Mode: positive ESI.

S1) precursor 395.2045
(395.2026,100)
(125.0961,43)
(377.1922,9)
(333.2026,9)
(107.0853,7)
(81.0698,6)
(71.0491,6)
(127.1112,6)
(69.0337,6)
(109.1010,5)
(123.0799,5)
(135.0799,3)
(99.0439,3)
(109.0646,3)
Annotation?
Tentative formulas, best first: C21H31O7+ (score 0.76, explains 84%). The first would be C21H30O7 as [M+H]+. Under C21H31O7+: peaks explained: 127.1112 C8H15O+, 109.1010 C8H13+, 109.0646 C7H9O+, 107.0853 C8H11+, 99.0439 C5H7O2+, 81.0698 C6H9+, 71.0491 C4H7O+, 69.0337 C4H5O+. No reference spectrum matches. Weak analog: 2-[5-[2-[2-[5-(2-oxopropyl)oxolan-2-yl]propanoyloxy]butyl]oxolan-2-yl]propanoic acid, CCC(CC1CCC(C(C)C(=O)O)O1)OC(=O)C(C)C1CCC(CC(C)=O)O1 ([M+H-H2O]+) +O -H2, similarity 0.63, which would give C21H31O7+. Observed at 218 s.

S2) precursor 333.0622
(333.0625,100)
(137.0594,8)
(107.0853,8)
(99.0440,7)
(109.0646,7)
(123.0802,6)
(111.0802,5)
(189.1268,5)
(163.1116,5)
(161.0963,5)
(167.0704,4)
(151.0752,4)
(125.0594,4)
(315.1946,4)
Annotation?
Likely Sulfadimethoxine, COc1cc(NS(=O)(=O)c2ccc(N)cc2)nc(OC)n1 (C12H14N4O4S, [M+Na]+). A better scan would help confirm this. Observed at 218 s.
Peaks:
  99.0440 = C5H7O2+
  107.0853 = C8H11+
  109.0646 = C7H9O+
  111.0802 = C7H11O+
  125.0594 = C7H9O2+
  137.0594 = C8H9O2+
  151.0752 = C9H11O2+
  167.0704 = C9H11O3+
  333.0625 = C12H14N4NaO4S+ precursor
Ranked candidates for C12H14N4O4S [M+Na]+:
  0.81 Sulfadimethoxine, COc1cc(NS(=O)(=O)c2ccc(N)cc2)nc(OC)n1
  0.19 other

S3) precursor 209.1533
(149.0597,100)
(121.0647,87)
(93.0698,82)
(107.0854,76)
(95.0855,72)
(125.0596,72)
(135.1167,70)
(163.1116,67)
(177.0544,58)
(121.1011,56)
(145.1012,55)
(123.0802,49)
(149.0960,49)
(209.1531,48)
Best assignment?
Ion C13H21O2+, likely [M+H]+ of C13H20O2; structure open. Observed at 219 s.
Peaks:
  93.0698 = C7H9+
  95.0855 = C7H11+
  107.0854 = C8H11+
  121.0647 = C8H9O+ (loss of C5H12O)
  125.0596 = C7H9O2+ (loss of C6H12)
  135.1167 = C10H15+ (loss of C3H6O2)
  145.1012 = C11H13+ (loss of C2H8O2)
  149.0960 = C10H13O+ (loss of C3H8O)
  163.1116 = C11H15O+ (loss of C2H6O)
  209.1531 = C13H21O2+ precursor

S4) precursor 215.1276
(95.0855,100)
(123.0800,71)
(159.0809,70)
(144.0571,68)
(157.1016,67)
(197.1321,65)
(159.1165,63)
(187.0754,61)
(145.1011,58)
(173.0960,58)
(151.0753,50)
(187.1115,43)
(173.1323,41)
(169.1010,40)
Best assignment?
Ion formula probably C11H19O4+. Observed at 221 s.

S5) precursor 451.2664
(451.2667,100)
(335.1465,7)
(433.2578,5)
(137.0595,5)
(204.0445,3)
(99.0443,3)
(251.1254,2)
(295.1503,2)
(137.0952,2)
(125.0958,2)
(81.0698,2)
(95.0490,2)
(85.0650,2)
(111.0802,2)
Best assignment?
Low-mass fragments fit 111.0802 C7H11O+, 99.0443 C5H7O2+, 95.0490 C6H7O+, 85.0650 C5H9O+, 81.0698 C6H9+. Formula: undetermined. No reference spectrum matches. Observed at 221 s.

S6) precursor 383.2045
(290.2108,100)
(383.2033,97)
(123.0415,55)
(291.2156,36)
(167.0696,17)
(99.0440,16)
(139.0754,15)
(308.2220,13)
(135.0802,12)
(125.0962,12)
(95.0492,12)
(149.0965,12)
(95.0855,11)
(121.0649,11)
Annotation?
Low-mass fragments fit 149.0965 C10H13O+, 139.0754 C8H11O2+, 121.0649 C8H9O+, 99.0440 C5H7O2+, 95.0855 C7H11+, 95.0492 C6H7O+. Formula: undetermined. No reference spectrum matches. Observed at 225 s.

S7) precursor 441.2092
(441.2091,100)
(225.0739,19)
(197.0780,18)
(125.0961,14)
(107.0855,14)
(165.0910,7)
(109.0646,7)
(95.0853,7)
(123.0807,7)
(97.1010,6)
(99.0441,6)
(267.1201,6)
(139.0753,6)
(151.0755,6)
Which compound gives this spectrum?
Low-mass fragments fit 165.0910 C10H13O2+, 151.0755 C9H11O2+, 139.0753 C8H11O2+, 109.0646 C7H9O+, 107.0855 C8H11+, 99.0441 C5H7O2+, 97.1010 C7H13+, 95.0853 C7H11+. Tentative formulas, best first: C20H34NaO9+ (score 0.14, explains 92%). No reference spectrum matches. Observed at 225 s.

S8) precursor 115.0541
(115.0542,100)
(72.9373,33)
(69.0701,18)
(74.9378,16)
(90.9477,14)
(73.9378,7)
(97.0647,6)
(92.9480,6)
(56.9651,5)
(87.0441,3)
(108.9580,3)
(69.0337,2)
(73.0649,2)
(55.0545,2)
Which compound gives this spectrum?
Ion formula probably C9H7+. This ion alone may not settle the call. Observed at 226 s.

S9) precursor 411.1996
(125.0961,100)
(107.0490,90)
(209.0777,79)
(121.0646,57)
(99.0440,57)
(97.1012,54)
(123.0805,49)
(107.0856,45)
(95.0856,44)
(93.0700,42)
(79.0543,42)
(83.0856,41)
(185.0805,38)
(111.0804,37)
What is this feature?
Low-mass fragments fit 121.0646 C8H9O+, 111.0804 C7H11O+, 107.0856 C8H11+, 107.0490 C7H7O+, 99.0440 C5H7O2+, 97.1012 C7H13+, 95.0856 C7H11+, 93.0700 C7H9+, 83.0856 C6H11+, 79.0543 C6H7+. Formula: undetermined. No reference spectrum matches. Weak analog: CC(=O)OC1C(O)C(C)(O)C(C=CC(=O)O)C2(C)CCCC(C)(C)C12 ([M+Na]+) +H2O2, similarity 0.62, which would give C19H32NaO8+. Observed at 227 s.

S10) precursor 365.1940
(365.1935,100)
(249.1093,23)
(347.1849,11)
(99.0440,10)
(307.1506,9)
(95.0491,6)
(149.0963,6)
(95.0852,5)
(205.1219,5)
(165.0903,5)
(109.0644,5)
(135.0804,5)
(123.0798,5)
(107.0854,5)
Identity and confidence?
Ion formula probably C18H30NaO6+. Observed at 227 s.
Peaks:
  95.0491 = C6H7O+
  95.0852 = C7H11+
  99.0440 = C5H7O2+
  107.0854 = C8H11+
  109.0644 = C7H9O+
  149.0963 = C10H13O+
  165.0903 = C10H13O2+
  205.1219 = C13H17O2+
  249.1093 = C12H18NaO4+
  307.1506 = C15H24NaO5+ (loss of C3H6O)
  365.1935 = C18H30NaO6+ precursor

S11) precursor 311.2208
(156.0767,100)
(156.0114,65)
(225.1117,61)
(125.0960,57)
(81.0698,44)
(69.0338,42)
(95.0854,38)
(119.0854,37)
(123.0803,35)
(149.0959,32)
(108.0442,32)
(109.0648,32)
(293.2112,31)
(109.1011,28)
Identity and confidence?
Ion formula probably C18H31O4+. Observed at 227 s.
Peaks:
  69.0338 = C4H5O+
  81.0698 = C6H9+
  95.0854 = C7H11+
  109.0648 = C7H9O+
  109.1011 = C8H13+
  119.0854 = C9H11+
  149.0959 = C10H13O+
  225.1117 = C12H17O4+ (loss of C6H14)
  293.2112 = C18H29O3+ (loss of H2O)

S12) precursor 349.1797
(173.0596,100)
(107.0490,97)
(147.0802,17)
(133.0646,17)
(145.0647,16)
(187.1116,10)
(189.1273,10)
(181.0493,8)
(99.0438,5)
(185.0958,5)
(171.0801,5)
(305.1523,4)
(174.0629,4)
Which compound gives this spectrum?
Ion formula probably C23H25O3+. Observed at 229 s.
Peaks:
  99.0438 = C5H7O2+
  107.0490 = C7H7O+
  133.0646 = C9H9O+
  145.0647 = C10H9O+
  147.0802 = C10H11O+
  171.0801 = C12H11O+
  173.0596 = C11H9O2+
  185.0958 = C13H13O+
  187.1116 = C13H15O+
  189.1273 = C13H17O+

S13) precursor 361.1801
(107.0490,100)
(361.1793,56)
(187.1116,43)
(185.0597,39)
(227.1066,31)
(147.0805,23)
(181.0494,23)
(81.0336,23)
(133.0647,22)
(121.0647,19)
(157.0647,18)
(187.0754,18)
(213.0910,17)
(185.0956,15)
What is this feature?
Tentative formulas, best first: C24H25O3+ (score 0.66, explains 95%). Under C24H25O3+: fragments: 227.1066 C15H15O2+, 213.0910 C14H13O2+, 187.1116 C13H15O+, 187.0754 C12H11O2+, 185.0956 C13H13O+, 185.0597 C12H9O2+, 157.0647 C11H9O+, 147.0805 C10H11O+, 133.0647 C9H9O+, 121.0647 C8H9O+, 107.0490 C7H7O+, 81.0336 C5H5O+. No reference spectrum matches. Observed at 229 s.

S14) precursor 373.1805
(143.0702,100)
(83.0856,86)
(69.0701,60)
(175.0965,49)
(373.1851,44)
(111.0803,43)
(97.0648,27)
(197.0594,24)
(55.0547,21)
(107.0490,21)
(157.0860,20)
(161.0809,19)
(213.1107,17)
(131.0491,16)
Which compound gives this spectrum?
Low-mass fragments fit 161.0809 C7H13O4+, 157.0860 C8H13O3+, 143.0702 C7H11O3+, 111.0803 C7H11O+, 107.0490 C7H7O+, 97.0648 C6H9O+, 83.0856 C6H11+, 69.0701 C5H9+, 55.0547 C4H7+. Tentative formulas, best first: C13H29N2O10+ (score 0.35, explains 89%). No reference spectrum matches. Observed at 230 s.

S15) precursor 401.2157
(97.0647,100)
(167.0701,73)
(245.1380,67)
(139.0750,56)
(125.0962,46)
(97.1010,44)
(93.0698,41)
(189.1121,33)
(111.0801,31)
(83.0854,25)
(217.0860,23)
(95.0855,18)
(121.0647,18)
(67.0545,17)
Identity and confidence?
Tentative formulas, best first: C20H33O8+ (score 0.72, explains 96%). The first would be C20H32O8 as [M+H]+. Under C20H33O8+: peaks explained: 245.1380 C12H21O5+, 217.0860 C13H13O3+, 189.1121 C9H17O4+, 167.0701 C9H11O3+, 139.0750 C8H11O2+, 121.0647 C8H9O+, 111.0801 C7H11O+, 97.1010 C7H13+, 97.0647 C6H9O+, 95.0855 C7H11+, 93.0698 C7H9+, 83.0854 C6H11+, 67.0545 C5H7+. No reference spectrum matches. Observed at 230 s.

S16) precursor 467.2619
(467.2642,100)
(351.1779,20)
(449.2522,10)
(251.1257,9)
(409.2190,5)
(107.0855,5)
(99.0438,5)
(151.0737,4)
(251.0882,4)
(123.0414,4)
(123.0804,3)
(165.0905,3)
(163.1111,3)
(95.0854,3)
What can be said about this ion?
Losses from the precursor: H2O to 449.2522. Low-mass fragments fit 107.0855 C8H11+, 99.0438 C5H7O2+, 95.0854 C7H11+. Tentative formulas, best first: C23H40NaO8+ (score 0.27, explains 87%); C24H36N4NaO4+ (score 0.12, explains 91%). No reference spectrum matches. Observed at 230 s.

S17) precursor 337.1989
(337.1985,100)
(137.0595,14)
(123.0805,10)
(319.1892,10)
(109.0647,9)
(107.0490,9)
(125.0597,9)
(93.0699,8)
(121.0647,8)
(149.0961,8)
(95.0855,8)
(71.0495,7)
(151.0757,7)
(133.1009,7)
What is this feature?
Losses from the precursor: H2O to 319.1892. Low-mass fragments fit 133.1009 C10H13+, 125.0597 C7H9O2+, 121.0647 C8H9O+, 109.0647 C7H9O+, 107.0490 C7H7O+, 95.0855 C7H11+, 93.0699 C7H9+, 71.0495 C4H7O+. Formula: undetermined. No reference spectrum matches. Observed at 231 s.

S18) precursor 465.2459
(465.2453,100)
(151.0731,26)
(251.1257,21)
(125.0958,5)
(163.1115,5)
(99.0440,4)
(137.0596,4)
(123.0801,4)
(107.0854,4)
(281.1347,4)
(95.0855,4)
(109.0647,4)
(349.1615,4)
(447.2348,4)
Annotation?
Losses from the precursor: H2O to 447.2348. Low-mass fragments fit 163.1115 C11H15O+, 137.0596 C8H9O2+, 109.0647 C7H9O+, 107.0854 C8H11+, 99.0440 C5H7O2+, 95.0855 C7H11+. Tentative formulas, best first: C23H38NaO8+ (score 0.10, explains 87%). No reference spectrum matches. Observed at 232 s.

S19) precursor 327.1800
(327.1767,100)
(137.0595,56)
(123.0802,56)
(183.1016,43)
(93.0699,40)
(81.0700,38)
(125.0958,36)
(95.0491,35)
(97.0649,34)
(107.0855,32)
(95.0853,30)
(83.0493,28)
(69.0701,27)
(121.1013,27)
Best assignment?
Tentative formulas, best first: C17H27O6+ (score 0.84, explains 100%). Under C17H27O6+: fragments: 183.1016 C10H15O3+, 137.0595 C8H9O2+, 107.0855 C8H11+, 97.0649 C6H9O+, 95.0853 C7H11+, 95.0491 C6H7O+, 93.0699 C7H9+, 83.0493 C5H7O+, 81.0700 C6H9+, 69.0701 C5H9+. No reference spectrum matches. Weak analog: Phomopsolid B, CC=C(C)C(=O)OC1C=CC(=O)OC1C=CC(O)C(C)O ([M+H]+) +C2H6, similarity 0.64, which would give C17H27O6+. Observed at 232 s.

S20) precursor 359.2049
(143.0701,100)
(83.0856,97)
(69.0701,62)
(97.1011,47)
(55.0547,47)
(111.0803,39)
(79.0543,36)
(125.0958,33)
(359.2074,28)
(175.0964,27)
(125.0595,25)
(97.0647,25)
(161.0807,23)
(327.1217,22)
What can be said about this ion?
Ion C18H31O7+, likely [M+H]+ of C18H30O7; structure open. Observed at 233 s.
Peaks:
  55.0547 = C4H7+
  69.0701 = C5H9+
  79.0543 = C6H7+
  83.0856 = C6H11+
  97.0647 = C6H9O+
  97.1011 = C7H13+
  111.0803 = C7H11O+
  125.0595 = C7H9O2+
  143.0701 = C7H11O3+
  161.0807 = C7H13O4+
  175.0964 = C8H15O4+
  359.2074 = C18H31O7+ precursor
Ranked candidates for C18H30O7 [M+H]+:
  0.13 9-[(8-carboxyoctanoyl)oxy]-9-oxononanoic acid, O=C(O)CCCCCCCC(=O)OC(=O)CCCCCCCC(=O)O
  0.87 other

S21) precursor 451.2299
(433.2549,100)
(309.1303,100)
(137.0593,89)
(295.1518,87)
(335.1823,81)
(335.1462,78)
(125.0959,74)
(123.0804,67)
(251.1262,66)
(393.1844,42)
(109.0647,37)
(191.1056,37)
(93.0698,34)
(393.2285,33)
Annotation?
Low-mass fragments fit 109.0647 C7H9O+, 93.0698 C7H9+. Formula: undetermined. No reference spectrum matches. Observed at 234 s.

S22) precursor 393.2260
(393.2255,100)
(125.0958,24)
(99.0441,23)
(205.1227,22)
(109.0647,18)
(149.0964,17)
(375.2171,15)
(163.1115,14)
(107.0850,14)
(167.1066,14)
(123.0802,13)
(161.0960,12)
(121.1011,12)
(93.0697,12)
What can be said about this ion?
Ion formula probably C20H34NaO6+. Observed at 235 s.
Peaks:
  93.0697 = C7H9+
  99.0441 = C5H7O2+
  107.0850 = C8H11+
  109.0647 = C7H9O+
  149.0964 = C10H13O+
  161.0960 = C11H13O+
  163.1115 = C11H15O+
  167.1066 = C10H15O2+
  205.1227 = C13H17O2+
  393.2255 = C20H34NaO6+ precursor

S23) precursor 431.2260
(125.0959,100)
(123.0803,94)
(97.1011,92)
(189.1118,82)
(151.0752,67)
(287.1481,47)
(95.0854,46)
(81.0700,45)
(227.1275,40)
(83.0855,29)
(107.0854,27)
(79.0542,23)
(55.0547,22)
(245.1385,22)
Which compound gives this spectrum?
Ion formula probably C21H35O9+. Observed at 237 s.
Peaks:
  55.0547 = C4H7+
  79.0542 = C6H7+
  81.0700 = C6H9+
  83.0855 = C6H11+
  95.0854 = C7H11+
  97.1011 = C7H13+
  107.0854 = C8H11+
  151.0752 = C9H11O2+
  189.1118 = C9H17O4+
  227.1275 = C12H19O4+
  245.1385 = C12H21O5+
  287.1481 = C14H23O6+

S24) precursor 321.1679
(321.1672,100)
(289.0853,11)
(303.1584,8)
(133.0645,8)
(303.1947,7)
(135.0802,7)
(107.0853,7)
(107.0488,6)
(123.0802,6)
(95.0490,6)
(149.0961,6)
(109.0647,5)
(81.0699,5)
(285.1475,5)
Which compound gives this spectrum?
Losses from the precursor: H2O to 303.1584, 2 H2O to 285.1475. Low-mass fragments fit 149.0961 C10H13O+, 109.0647 C7H9O+, 107.0853 C8H11+, 107.0488 C7H7O+, 95.0490 C6H7O+, 81.0699 C6H9+. Formula: undetermined. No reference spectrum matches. Observed at 238 s.

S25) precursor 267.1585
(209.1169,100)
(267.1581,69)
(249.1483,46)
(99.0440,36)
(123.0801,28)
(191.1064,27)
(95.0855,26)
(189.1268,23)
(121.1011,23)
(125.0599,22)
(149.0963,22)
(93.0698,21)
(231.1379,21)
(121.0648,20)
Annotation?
Losses from the precursor: H2O to 249.1483, 2 H2O to 231.1379. Low-mass fragments fit 149.0963 C10H13O+, 125.0599 C7H9O2+, 121.0648 C8H9O+, 99.0440 C5H7O2+, 95.0855 C7H11+, 93.0698 C7H9+. Formula: undetermined. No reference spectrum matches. Observed at 238 s.

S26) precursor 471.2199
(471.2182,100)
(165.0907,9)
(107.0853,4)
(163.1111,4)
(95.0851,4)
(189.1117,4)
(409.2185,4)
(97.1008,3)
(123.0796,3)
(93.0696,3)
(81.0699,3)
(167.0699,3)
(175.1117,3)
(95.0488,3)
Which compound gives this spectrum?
Low-mass fragments fit 107.0853 C8H11+, 97.1008 C7H13+, 95.0851 C7H11+, 95.0488 C6H7O+, 93.0696 C7H9+, 81.0699 C6H9+. Tentative formulas, best first: C21H36NaO10+ (score 0.11, explains 91%). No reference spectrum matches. Observed at 239 s.

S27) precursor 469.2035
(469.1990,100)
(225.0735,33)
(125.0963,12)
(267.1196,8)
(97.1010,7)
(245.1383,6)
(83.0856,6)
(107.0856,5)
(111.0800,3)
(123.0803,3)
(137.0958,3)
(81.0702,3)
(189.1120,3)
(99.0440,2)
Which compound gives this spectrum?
Low-mass fragments fit 137.0958 C9H13O+, 111.0800 C7H11O+, 107.0856 C8H11+, 99.0440 C5H7O2+, 97.1010 C7H13+, 83.0856 C6H11+, 81.0702 C6H9+. Tentative formulas, best first: C27H33O5S+ (score 0.35, explains 97%); C21H34NaO10+ (score 0.21, explains 97%). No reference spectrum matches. Observed at 239 s.

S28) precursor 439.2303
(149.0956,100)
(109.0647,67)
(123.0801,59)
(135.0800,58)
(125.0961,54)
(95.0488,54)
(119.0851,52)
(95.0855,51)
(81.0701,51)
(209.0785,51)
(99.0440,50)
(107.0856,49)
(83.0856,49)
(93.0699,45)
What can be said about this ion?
Ion formula probably C21H36NaO8+. This ion alone may not settle the call. Observed at 240 s.
Peaks:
  81.0701 = C6H9+
  83.0856 = C6H11+
  93.0699 = C7H9+
  95.0488 = C6H7O+
  95.0855 = C7H11+
  99.0440 = C5H7O2+
  107.0856 = C8H11+
  109.0647 = C7H9O+
  119.0851 = C9H11+
  149.0956 = C10H13O+
  209.0785 = C9H14NaO4+

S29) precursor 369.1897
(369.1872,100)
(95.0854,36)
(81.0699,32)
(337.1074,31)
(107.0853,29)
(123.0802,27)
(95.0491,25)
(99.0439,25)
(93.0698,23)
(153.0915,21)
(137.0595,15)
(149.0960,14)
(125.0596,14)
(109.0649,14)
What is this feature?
Low-mass fragments fit 149.0960 C10H13O+, 125.0596 C7H9O2+, 109.0649 C7H9O+, 107.0853 C8H11+, 99.0439 C5H7O2+, 95.0854 C7H11+, 95.0491 C6H7O+, 93.0698 C7H9+, 81.0699 C6H9+. Formula: undetermined. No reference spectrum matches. Observed at 240 s.

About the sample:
Organism: Homo sapiens
MS platform: Q Exactive
Study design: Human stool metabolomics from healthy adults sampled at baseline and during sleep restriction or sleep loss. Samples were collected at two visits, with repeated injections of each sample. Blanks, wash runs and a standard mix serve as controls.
Run details: time: visit 1; method: C18 reverse phase, positive mode, Q Exactive; treatment: sleep restriction/sleep loss; material: stool; extract: ethanol-water (9:1)
Project: ONR Primary - Stool
